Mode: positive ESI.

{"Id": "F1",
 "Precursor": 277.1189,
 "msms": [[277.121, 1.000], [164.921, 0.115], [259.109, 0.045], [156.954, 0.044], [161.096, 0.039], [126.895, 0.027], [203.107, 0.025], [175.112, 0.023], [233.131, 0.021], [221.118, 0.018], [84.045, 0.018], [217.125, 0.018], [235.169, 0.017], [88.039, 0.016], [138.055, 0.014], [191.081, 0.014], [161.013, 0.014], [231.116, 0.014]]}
Losses from the precursor: H2O to 259.109. Fragments with one fitting formula: 138.055 C7H8NO2+, 88.039 C3H6NO2+, 84.045 C4H6NO+. Often a marker: 84.045 (glutamate or glutamine fragment); isomers are possible. Elutes at 43 s.

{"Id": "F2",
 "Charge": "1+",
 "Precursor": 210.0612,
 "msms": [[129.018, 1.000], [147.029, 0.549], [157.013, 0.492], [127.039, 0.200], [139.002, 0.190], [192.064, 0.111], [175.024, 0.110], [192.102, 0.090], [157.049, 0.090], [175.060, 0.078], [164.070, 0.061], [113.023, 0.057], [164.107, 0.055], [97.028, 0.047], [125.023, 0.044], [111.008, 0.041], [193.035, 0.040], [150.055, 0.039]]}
Main product ions: 157.013 C6H5O5+, 147.029 C5H7O5+, 129.018 C5H5O4+. Likely Citric acid, O=C(O)CC(O)(CC(=O)O)C(=O)O (C6H8O7, [M+NH4]+). Likely class: Carboxylic acids and derivatives. Estimated probability 0.88. Elutes at 54 s.
Candidates for C6H8O7 [M+NH4]+, with the chance of each: Citric acid, O=C(O)CC(O)(CC(=O)O)C(=O)O (0.88); none of these (0.12)

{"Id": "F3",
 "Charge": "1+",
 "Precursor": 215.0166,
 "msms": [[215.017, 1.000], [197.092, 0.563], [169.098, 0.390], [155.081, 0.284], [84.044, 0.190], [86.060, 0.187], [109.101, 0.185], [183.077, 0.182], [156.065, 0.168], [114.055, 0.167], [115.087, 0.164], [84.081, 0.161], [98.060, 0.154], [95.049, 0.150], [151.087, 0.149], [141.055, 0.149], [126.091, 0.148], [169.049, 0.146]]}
Not annotated. Elutes at 54 s.

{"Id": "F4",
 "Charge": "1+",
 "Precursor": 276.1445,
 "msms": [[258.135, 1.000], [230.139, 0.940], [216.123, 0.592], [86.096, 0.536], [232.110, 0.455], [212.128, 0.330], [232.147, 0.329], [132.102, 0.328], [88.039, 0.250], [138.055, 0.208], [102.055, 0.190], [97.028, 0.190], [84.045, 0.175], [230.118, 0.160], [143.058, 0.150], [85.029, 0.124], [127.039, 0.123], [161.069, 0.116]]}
Assigned ions: 230.139 C11H20NO4+, 216.123 C10H18NO4+, 86.096 C5H12N+. Composition C12H22NO6+; not identified further. Estimated probability 1.00. Elutes at 62 s.
Candidates for C12H23NO7 [M+H-H2O]+, with the chance of each: CC(C)CC(NC(C=O)C(O)C(O)C(O)CO)C(=O)O (0.24); CC(C)CC(NCC(=O)C(O)C(O)C(O)CO)C(=O)O (0.06); none of these (0.70)

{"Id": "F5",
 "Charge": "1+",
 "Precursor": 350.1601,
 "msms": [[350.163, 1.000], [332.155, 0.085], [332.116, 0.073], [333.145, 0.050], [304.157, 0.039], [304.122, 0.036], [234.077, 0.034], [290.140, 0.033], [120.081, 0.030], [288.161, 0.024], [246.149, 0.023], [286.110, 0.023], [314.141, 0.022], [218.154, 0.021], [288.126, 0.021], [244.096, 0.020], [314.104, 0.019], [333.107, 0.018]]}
Losses from the precursor: C2H4O2 to 290.140. Fragments with one fitting formula: 120.081 C8H10N+. Often a marker: 120.081 (phenylalanine immonium); isomers are possible. Elutes at 185 s.

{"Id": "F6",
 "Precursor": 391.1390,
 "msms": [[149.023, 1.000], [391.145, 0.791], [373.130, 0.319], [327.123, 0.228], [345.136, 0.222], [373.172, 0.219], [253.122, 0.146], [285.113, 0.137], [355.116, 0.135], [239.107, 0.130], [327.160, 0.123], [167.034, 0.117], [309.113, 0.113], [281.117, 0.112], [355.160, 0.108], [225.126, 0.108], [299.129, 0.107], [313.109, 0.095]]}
Candidate ion formulas, none certain: C21H19N4O4+ 0.11. Losses from the precursor: CH2O2 + H2O to 327.123. Elutes at 264 s.

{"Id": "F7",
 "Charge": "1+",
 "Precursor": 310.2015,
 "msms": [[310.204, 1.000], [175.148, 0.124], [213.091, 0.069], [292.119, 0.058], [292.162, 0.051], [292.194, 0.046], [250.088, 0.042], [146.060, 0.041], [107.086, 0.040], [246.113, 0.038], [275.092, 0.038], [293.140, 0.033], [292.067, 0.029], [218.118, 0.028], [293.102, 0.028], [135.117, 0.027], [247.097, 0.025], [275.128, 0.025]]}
Fragments with one fitting formula: 135.117 C10H15+, 107.086 C8H11+. Elutes at 274 s.

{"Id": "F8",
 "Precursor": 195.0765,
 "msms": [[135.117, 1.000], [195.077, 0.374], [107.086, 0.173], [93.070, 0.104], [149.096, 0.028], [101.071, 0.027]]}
Fragments with one fitting formula: 107.086 C8H11+, 93.070 C7H9+. Elutes at 277 s.

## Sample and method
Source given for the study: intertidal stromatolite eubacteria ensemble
MS platform: Q Exactive
Run details: material: pool water (dissolved organic matter); method: C18 reverse phase, positive ESI, Q Exactive; setting: stromatolite barrage pool; extract: methanol (100%); site: S4
Title: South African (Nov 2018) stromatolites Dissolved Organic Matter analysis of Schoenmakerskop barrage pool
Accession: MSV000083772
